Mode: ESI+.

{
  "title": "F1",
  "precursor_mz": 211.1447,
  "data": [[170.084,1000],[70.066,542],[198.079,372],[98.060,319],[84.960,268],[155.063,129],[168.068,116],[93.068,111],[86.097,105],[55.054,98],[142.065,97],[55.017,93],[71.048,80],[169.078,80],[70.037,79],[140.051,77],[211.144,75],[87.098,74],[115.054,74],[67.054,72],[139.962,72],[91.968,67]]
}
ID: Ion formula probably C11H19N2O2+. Some main peaks are unassigned, so the spectrum may be mixed. Observed at 0.5 min.

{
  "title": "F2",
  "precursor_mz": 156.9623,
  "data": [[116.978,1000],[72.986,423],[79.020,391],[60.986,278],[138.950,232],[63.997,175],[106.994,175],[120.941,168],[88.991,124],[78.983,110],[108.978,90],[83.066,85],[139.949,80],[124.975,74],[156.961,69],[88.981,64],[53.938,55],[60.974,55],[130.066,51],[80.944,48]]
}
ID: Precursor loses 2 H2O to 120.941. No confident formula. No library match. Observed at 0.4 min.

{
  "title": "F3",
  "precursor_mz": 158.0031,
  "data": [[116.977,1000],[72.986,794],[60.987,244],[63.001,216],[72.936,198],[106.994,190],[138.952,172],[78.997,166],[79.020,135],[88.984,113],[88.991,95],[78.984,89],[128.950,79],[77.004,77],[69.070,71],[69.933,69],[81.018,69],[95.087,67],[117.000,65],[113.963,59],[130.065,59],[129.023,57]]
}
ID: Likely inorganic or metal-containing ion. Estimated probability 0.80. Observed at 0.3 min.

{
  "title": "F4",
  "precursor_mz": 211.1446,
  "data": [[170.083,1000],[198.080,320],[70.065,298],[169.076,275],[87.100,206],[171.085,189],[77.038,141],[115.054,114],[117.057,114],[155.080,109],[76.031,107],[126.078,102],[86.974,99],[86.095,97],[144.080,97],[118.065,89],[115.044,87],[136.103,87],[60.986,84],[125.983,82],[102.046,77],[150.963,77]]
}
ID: Ion formula probably C11H19N2O2+. Some main peaks are unassigned, so the spectrum may be mixed. Observed at 0.4 min.

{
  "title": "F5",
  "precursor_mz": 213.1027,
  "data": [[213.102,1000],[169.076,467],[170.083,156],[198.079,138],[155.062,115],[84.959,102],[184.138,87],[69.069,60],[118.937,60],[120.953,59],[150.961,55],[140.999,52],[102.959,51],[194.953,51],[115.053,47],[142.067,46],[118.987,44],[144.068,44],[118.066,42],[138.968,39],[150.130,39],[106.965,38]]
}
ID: Likely formula C13H12N2O ([M+H]+, ion C13H13N2O+). Observed at 0.4 min.

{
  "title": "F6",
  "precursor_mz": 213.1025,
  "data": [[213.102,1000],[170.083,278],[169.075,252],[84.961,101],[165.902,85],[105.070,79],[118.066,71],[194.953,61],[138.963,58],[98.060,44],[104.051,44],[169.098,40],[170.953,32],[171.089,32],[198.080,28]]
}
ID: [M+H]+ of C13H12N2O; a weak lead is Harmine, COc1ccc2c(c1)[nH]c1c(C)nccc12 or something close to it. Observed at 0.4 min.

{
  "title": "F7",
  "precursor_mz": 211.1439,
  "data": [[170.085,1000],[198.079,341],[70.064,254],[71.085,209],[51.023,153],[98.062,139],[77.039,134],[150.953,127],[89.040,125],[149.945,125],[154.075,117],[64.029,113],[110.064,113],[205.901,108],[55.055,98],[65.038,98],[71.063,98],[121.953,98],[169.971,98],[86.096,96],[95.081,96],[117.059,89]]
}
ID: Likely formula C11H18N2O2 ([M+H]+, ion C11H19N2O2+). Some main peaks are unassigned, so the spectrum may be mixed. Observed at 0.4 min.

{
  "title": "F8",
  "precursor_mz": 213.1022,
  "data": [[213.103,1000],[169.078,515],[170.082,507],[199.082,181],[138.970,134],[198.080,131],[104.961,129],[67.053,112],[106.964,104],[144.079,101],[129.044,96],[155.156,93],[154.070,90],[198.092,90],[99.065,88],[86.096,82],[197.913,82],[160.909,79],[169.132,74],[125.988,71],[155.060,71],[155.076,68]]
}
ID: The ion is C13H13N2O+. Observed at 0.5 min.

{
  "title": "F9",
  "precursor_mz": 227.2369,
  "data": [[69.070,1000,"C5H9+"],[55.054,834,"C4H7+"],[166.959,429],[71.085,211,"C5H11+"],[97.101,211,"C7H13+"],[120.955,208],[83.084,187],[145.930,180],[83.091,166],[57.069,159,"C4H9+"],[112.121,142],[191.919,142],[138.962,121],[168.959,114],[187.926,104],[122.914,100],[118.949,93],[134.944,93],[167.962,83],[114.091,76],[169.096,73],[135.115,69]]
}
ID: Likely formula C15H30O ([M+H]+, ion C15H31O+). Estimated probability 0.81. Observed at 0.3 min.

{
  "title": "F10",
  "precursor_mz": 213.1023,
  "data": [[213.102,1000,"C13H13N2O+ (precursor)"],[169.077,395,"C11H9N2+ loss of C2H4O"],[170.084,201,"C11H10N2+•"],[144.082,171,"C10H10N+ loss of C3H3NO"],[198.082,131],[77.038,115,"C6H5+"],[194.118,103],[93.056,96],[152.958,96],[81.069,91,"C6H9+"],[91.054,91,"C7H7+"],[84.959,89],[105.071,84,"C8H9+"],[155.061,82,"C10H7N2+ loss of C3H6O"],[70.066,75,"C4H8N+"],[110.028,75],[87.100,70],[120.955,70],[55.054,68,"C4H7+"],[128.048,63],[174.985,61],[110.976,58]]
}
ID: [M+H]+ of C13H12N2O; a weak lead is Harmine, COc1ccc2c(c1)[nH]c1c(C)nccc12 or something close to it. Estimated probability 0.63. Observed at 0.4 min.
Candidates for C13H12N2O [M+H]+, with the chance of each: Harmine, COc1ccc2c(c1)[nH]c1c(C)nccc12: 43%; 6-Methoxyharman, COc1ccc2[nH]c3c(C)nccc3c2c1: 11%; 7-methoxy-1-methyl-2H-pyrido[3,4-b]indole, COc1ccc2c3cc[nH]c(C)c-3nc2c1: 7%; none of these: 39%

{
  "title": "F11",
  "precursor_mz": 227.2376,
  "data": [[55.054,1000,"C4H7+"],[97.101,365,"C7H13+"],[69.071,171,"C5H9+"],[120.952,171],[166.957,121],[166.970,101],[109.103,98],[178.913,93],[72.939,91],[138.964,91],[125.099,88],[71.929,86],[184.968,86],[117.090,76],[83.084,73],[78.958,68],[145.929,68],[163.937,65],[70.074,63],[122.969,63],[156.070,48],[113.944,43]]
}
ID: Likely formula C15H30O ([M+H]+, ion C15H31O+). Estimated probability 0.71. Observed at 0.4 min.
Candidates for C15H30O [M+H]+, with the chance of each: 2-ethyl-8-hexyloxocane, CCCCCCC1CCCCCC(CC)O1: 6%; pentadec-3-en-2-ol, CCCCCCCCCCCC=CC(C)O: 4%; none of these: 90%

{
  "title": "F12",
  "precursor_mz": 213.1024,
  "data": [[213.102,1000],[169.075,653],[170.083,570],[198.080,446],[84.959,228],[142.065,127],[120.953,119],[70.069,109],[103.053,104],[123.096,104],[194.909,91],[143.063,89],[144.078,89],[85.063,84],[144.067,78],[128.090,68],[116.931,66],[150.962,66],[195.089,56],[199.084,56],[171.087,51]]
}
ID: The ion is C13H13N2O+. This scan alone may not settle the call. Observed at 0.4 min.

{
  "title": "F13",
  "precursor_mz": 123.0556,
  "data": [[123.056,1000,"C6H7N2O+ (precursor)"],[78.033,583,"C5H4N+ loss of CH3NO"],[80.049,425,"C5H6N+ loss of HNCO"],[76.980,158],[96.058,133],[81.053,126],[95.071,126],[106.026,126],[52.018,108,"C3H2N+ loss of C3H5NO"],[99.948,101],[105.070,94],[105.989,54]]
}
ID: [M+H]+ of C6H6N2O; best candidate, uncertain: Nicotinamide, NC(=O)c1cccnc1. Estimated probability 0.61. Observed at 0.4 min.
Candidates for C6H6N2O [M+H]+, with the chance of each: Nicotinamide, NC(=O)c1cccnc1: 61%; Picolinamide, NC(=O)c1ccccn1: 7%; Isonicotinamide, NC(=O)c1ccncc1: 6%; none of these: 26%

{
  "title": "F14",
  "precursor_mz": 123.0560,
  "data": [[123.055,1000,"C6H7N2O+ (precursor)"],[80.049,289,"C5H6N+ loss of HNCO"],[105.070,147],[53.038,132,"C4H5+ loss of C2H2N2O"],[67.053,91],[77.038,82],[51.023,75,"C4H3+ loss of C2H4N2O"],[78.032,62]]
}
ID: Likely Nicotinamide, NC(=O)c1cccnc1 or a close isomer (C6H6N2O, [M+H]+). Class: Pyridines and derivatives. Estimated probability 0.74. Observed at 0.4 min.
Candidates for C6H6N2O [M+H]+, with the chance of each: Nicotinamide, NC(=O)c1cccnc1: 43%; none of these: 57%

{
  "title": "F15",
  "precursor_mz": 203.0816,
  "data": [[185.071,1000,"C11H9N2O+ loss of H2O"],[203.082,366,"C11H11N2O2+ (precursor)"],[105.046,184,"C6H5N2+ loss of C5H6O2"],[140.048,144],[186.071,110],[124.036,101],[66.033,91,"C4H4N+"],[155.087,91],[161.095,91],[82.030,87,"C4H4NO+"],[155.079,85],[77.037,83],[184.968,83],[86.095,72],[92.028,70],[128.076,70],[158.002,70],[185.134,70],[186.136,68],[89.040,66,"C7H5+"],[161.132,66],[183.985,65]]
}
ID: [M+H]+ of C11H10N2O2; best candidate, uncertain: Vasicinone, O=c1c2ccccc2nc2n1CCC2O. Estimated probability 0.61. Observed at 0.3 min.
Candidates for C11H10N2O2 [M+H]+, with the chance of each: Vasicinone, O=c1c2ccccc2nc2n1CCC2O: 61%; none of these: 39%

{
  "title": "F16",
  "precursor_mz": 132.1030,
  "data": [[86.096,1000,"C5H12N+ loss of CH2O2"],[69.069,162,"C5H9+ loss of CH5NO2"],[55.017,146,"C3H3O+ loss of C3H11NO"],[60.985,116],[85.942,94]]
}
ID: Likely formula C6H13NO2 ([M+H]+, ion C6H14NO2+). Estimated probability 0.89. Observed at 0.4 min.
Candidates for C6H13NO2 [M+H]+, with the chance of each: Isoleucine, CCC(C)C(N)C(=O)O: 7%; Leucine, CC(C)CC(N)C(=O)O: 6%; 2-hydroxy-3-methylpentanamide, CCC(C)C(O)C(N)=O: 5%; none of these: 82%

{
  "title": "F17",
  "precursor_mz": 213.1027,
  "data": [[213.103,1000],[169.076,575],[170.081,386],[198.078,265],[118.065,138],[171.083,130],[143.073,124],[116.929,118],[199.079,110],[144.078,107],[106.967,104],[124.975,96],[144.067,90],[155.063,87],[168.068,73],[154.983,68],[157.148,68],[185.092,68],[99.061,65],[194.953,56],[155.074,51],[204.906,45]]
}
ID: The ion is C13H13N2O+. This scan alone may not settle the call. Observed at 0.4 min.

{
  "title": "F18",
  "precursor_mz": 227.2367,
  "data": [[69.069,1000,"C5H9+"],[83.085,465,"C6H11+"],[55.053,344,"C4H7+"],[166.961,238],[145.931,171],[111.116,161],[57.070,115,"C4H9+"],[67.054,98,"C5H7+"],[45.034,93,"C2H5O+"],[143.935,93],[116.951,91],[132.079,91],[73.945,86],[92.057,86],[101.942,84],[73.065,82,"C4H9O+"],[141.089,79],[71.085,75,"C5H11+"],[84.042,75],[97.100,70],[138.972,70],[114.950,58]]
}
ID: Likely formula C15H30O ([M+H]+, ion C15H31O+). Estimated probability 0.80. Observed at 0.4 min.

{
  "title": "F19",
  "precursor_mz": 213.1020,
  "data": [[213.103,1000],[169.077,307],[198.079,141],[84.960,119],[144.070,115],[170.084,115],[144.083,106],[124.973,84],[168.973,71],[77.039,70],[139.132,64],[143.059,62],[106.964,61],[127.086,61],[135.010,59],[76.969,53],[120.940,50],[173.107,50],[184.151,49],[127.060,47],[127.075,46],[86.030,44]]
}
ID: Likely formula C13H12N2O ([M+H]+, ion C13H13N2O+). Observed at 0.5 min.

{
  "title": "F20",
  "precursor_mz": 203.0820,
  "data": [[185.072,1000,"C11H9N2O+ loss of H2O"],[203.081,330,"C11H11N2O2+ (precursor)"],[130.065,272,"C9H8N+ loss of C2H3NO2"],[77.037,219],[105.045,144,"C6H5N2+ loss of C5H6O2"],[103.054,141,"C8H7+"],[184.064,131,"C11H8N2O+•"],[55.054,99,"C4H7+"],[113.038,98,"C9H5+ loss of C2H6N2O2"],[82.027,90],[185.132,84],[79.052,79],[69.933,73],[146.069,71],[119.084,69],[186.078,68],[120.952,66],[147.055,66,"C8H7N2O+ loss of C3H4O"],[145.039,64,"C8H5N2O+ loss of C3H6O"],[160.966,60],[75.023,58],[104.046,58]]
}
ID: [M+H]+ of C11H10N2O2; best candidate, uncertain: Vasicinone, O=c1c2ccccc2nc2n1CCC2O. Estimated probability 0.61. Observed at 0.4 min.
Candidates for C11H10N2O2 [M+H]+, with the chance of each: Vasicinone, O=c1c2ccccc2nc2n1CCC2O: 61%; none of these: 39%

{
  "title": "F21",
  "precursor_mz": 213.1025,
  "data": [[213.103,1000,"C13H13N2O+ (precursor)"],[169.077,656,"C11H9N2+ loss of C2H4O"],[198.079,142,"C12H10N2O+•"],[125.984,102],[144.064,92],[171.086,92],[170.084,88,"C11H10N2+•"],[115.057,83],[70.064,79],[150.970,77],[184.970,73],[98.061,65,"C5H8NO+"],[155.061,65,"C10H7N2+ loss of C3H6O"],[68.057,62],[56.056,60],[97.086,52],[144.083,52],[111.116,31]]
}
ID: Likely formula C13H12N2O ([M+H]+, ion C13H13N2O+). This scan alone may not settle the call. Estimated probability 0.88. Observed at 0.5 min.
Candidates for C13H12N2O [M+H]+, with the chance of each: Harmine, COc1ccc2c(c1)[nH]c1c(C)nccc12: 35%; 6-Methoxyharman, COc1ccc2[nH]c3c(C)nccc3c2c1: 11%; 7-methoxy-1-methyl-2H-pyrido[3,4-b]indole, COc1ccc2c3cc[nH]c(C)c-3nc2c1: 4%; none of these: 50%

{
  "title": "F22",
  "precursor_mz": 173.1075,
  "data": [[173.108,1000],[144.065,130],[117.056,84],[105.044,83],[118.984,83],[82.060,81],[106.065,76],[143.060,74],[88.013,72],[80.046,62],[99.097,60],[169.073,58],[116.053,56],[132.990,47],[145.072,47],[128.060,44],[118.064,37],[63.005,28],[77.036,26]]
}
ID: Ion formula probably C11H13N2+. Observed at 0.3 min.

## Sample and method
Species: Pseudomonas aeruginosa
Mass spectrometer: timsTOF Pro
Medium: LB medium
Strain: isolate F1864
Time: grown to OD600 about 2
Extract: methanol
Material: bacterial cell pellet
Method: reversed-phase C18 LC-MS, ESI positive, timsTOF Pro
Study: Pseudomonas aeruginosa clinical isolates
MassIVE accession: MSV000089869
